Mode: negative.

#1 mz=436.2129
mz 352.1193 abund 100 <C20H18NO5- (loss of C6H12)>
mz 367.1432 abund 53 <C21H21NO5-•>
mz 436.2085 abund 19 <precursor>
Call: C26H30NO5-; most likely C26H31NO5 as [M-H]-. No structure assigned.

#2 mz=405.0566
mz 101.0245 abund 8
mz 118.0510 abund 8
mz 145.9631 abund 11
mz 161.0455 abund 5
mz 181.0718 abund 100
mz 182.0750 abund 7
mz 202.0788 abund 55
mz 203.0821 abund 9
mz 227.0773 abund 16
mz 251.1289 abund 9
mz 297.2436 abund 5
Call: By mass alone: 161.0455 C6H9O5-, 118.0510 C4H8NO3-, 101.0245 C4H5O3-. No formula scored well. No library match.

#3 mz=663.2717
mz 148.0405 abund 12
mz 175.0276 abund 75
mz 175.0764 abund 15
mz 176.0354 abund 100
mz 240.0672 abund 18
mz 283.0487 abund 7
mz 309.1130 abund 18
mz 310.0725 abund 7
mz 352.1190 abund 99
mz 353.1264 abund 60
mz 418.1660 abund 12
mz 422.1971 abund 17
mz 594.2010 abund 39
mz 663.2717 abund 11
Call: Ranked ion formulas (unconfirmed): C39H39N2O8- 0.34. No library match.

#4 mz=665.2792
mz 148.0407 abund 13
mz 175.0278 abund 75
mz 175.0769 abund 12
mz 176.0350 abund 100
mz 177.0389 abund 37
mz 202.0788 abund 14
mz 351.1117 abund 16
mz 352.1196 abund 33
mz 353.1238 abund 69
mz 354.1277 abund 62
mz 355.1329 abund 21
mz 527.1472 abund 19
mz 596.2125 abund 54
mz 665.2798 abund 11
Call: No formula scored well. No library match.

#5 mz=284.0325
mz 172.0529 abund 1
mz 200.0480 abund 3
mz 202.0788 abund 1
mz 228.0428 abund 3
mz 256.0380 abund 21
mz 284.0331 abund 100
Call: Mass differences fit CO to 256.0380. Ranked ion formulas (unconfirmed): C12H11ClNO5- 0.22. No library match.

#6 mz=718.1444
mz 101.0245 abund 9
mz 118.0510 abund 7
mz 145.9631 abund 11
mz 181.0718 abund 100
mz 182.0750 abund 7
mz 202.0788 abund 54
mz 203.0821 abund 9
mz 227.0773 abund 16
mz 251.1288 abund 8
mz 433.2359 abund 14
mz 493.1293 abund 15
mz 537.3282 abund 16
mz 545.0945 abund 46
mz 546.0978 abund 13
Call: By mass alone: 118.0510 C4H8NO3-, 101.0245 C4H5O3-. No formula scored well. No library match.

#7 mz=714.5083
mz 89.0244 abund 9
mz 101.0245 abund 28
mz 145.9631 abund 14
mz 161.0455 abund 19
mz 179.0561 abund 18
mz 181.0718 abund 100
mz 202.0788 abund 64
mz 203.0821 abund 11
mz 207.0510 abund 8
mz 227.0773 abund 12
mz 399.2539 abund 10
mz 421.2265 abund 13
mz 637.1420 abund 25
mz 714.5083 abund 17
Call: The ion is C39H73NO8P-. This scan alone may not settle the call.

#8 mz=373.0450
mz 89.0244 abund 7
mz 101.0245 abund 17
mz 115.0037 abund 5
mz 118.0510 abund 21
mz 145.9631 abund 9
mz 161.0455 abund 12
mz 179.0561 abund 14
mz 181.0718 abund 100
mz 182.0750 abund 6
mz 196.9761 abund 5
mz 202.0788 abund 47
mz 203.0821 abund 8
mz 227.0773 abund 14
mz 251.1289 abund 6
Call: By mass alone: 161.0455 C6H9O5-, 118.0510 C4H8NO3-, 101.0245 C4H5O3-, 89.0244 C3H5O3-. No formula scored well. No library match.

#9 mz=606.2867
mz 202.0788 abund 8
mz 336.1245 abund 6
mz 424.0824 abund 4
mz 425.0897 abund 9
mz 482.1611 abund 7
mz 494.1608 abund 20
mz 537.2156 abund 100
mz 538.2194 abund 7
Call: Ranked ion formulas (unconfirmed): C38H40NO6- 0.72. The first would be C38H41NO6 as [M-H]-. Under C38H40NO6-: main product ions: 494.1608 C30H24NO6-, 482.1611 C29H24NO6-, 424.0824 C25H14NO6-, 336.1245 C20H18NO4-. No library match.

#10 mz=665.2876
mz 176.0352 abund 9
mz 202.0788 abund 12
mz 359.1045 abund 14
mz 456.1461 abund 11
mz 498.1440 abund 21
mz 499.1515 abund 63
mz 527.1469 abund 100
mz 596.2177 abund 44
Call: Ranked ion formulas (unconfirmed): C39H41N2O8- 0.16. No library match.

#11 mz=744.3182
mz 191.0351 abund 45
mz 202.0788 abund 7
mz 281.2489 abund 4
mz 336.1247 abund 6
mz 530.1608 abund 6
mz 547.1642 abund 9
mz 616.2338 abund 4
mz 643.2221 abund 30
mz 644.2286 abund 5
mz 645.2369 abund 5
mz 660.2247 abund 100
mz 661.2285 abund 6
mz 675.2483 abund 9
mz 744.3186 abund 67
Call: Ranked ion formulas (unconfirmed): C45H46NO9- 0.64. The first would be C45H47NO9 as [M-H]-. Under C45H46NO9-: fragment formulas: 660.2247 C39H34NO9-, 644.2286 C39H34NO8-, 616.2338 C38H34NO7-, 530.1608 C33H24NO6-, 336.1247 C20H18NO4-, 191.0351 C10H7O4-. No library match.

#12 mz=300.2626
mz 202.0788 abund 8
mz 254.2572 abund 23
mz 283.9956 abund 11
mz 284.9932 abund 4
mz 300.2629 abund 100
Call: The ion is C18H35O3-. What was isolated is the M+1 isotope of that ion.

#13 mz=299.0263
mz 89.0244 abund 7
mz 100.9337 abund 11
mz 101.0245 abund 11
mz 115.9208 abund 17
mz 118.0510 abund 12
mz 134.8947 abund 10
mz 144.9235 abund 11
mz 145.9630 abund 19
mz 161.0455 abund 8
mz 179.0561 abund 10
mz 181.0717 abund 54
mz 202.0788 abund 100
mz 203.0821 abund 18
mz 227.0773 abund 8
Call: By mass alone: 89.0244 C3H5O3-. No formula scored well. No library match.

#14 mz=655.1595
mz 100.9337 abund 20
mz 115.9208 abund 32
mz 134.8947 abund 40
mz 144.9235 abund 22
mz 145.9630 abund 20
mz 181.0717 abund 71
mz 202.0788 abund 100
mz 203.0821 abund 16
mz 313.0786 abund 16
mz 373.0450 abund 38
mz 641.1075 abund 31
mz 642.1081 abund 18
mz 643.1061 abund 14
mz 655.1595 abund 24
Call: No formula scored well. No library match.

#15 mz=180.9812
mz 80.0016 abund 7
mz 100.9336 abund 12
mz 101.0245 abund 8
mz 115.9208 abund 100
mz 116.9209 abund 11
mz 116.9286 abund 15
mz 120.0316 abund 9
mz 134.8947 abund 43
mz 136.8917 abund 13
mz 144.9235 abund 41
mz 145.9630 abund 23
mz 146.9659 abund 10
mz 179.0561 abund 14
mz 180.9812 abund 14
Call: Likely inorganic or metal-containing ion.
